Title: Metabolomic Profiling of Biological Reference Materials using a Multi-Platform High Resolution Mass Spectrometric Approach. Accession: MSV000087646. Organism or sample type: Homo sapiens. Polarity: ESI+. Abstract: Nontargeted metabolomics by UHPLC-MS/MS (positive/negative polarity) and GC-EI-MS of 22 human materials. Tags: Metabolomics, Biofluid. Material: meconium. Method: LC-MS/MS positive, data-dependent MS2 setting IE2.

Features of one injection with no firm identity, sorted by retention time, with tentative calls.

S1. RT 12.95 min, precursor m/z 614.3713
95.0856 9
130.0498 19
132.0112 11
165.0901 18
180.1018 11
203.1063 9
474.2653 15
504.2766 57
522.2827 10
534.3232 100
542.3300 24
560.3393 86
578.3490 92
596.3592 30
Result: Mass differences fit 2 H2O to 578.3490, 3 H2O to 560.3393. Low-mass fragments fit 130.0498 C5H8NO3+, 95.0856 C7H11+.

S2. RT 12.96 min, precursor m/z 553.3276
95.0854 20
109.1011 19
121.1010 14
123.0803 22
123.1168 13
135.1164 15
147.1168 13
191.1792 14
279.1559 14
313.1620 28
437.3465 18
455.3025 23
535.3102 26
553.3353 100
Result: Low-mass fragments fit 147.1168 C11H15+, 135.1164 C10H15+, 123.1168 C9H15+, 123.0803 C8H11O+, 121.1010 C9H13+, 109.1011 C8H13+, 95.0854 C7H11+.

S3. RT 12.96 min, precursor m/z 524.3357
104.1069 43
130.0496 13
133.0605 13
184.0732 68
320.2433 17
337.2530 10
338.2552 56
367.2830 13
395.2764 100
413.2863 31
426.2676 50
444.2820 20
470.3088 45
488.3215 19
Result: Low-mass fragments fit 130.0496 C5H8NO3+, 104.1069 C5H14NO+. Commonly read as 104.1069 (choline), though other structures fit.

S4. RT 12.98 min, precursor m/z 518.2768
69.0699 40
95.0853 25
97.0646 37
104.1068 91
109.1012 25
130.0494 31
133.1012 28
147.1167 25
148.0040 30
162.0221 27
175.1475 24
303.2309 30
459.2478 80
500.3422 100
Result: Low-mass fragments fit 147.1167 C11H15+, 133.1012 C10H13+, 130.0494 C5H8NO3+, 109.1012 C8H13+, 104.1068 C5H14NO+, 97.0646 C6H9O+, 95.0853 C7H11+, 69.0699 C5H9+. Commonly read as 104.1068 (choline), though other structures fit.

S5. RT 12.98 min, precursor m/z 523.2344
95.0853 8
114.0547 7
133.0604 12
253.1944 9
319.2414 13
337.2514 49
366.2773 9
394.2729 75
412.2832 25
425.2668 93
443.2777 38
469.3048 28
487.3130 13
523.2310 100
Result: Mass differences fit SO3 to 443.2777. Low-mass fragments fit 114.0547 C5H8NO2+, 95.0853 C7H11+.

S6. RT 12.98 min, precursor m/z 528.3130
85.0646 8 C5H9O+
253.1946 9 C19H25+
255.2098 9 C19H27+
256.2137 7
281.2257 50 C21H29+
299.2362 100 C21H31O+
317.2453 8
335.2578 23 C21H35O3+
394.2790 8 C19H40NO7+
412.2897 15 C19H42NO8+
430.3006 13
448.3126 34
464.2678 17
510.2699 8
Result: Ion C27H46NO9+, likely [M+NH4]+ of C27H42O9; structure open. Class: Steroids and steroid derivatives. Estimated probability 0.84.

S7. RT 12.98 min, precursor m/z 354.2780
100.0755 21 C5H10NO+
147.1166 9 C11H15+
159.1166 28 C12H15+
161.1321 17 C12H17+
173.1322 9 C13H17+
175.1476 7 C13H19+
185.1321 15 C14H17+
199.1477 16 C15H19+
209.1322 8 C16H17+
213.1634 15 C16H21+
227.1427 9 C16H19O+
319.2412 42 C24H31+
337.2516 68 C24H33O+
354.2801 100 precursor
Result: Tentatively CC(CCC(N)=O)C1CCC2=C3CCC4CC(O)CCC4(C)C3CC(O)C21C (C24H39NO3, [M+H-2H2O]+). Estimated probability 0.64.
Structure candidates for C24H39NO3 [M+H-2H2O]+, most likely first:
  64% CC(CCC(N)=O)C1CCC2=C3CCC4CC(O)CCC4(C)C3CC(O)C21C
  4% CC(CCC(N)=O)C1CCC2C3C(=O)CC4CC(O)CCC4(C)C3CCC12C
  32% other

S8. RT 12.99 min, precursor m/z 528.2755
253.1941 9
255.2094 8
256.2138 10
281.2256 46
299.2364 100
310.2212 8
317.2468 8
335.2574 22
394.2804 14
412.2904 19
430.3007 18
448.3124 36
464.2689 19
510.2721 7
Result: Unknown.
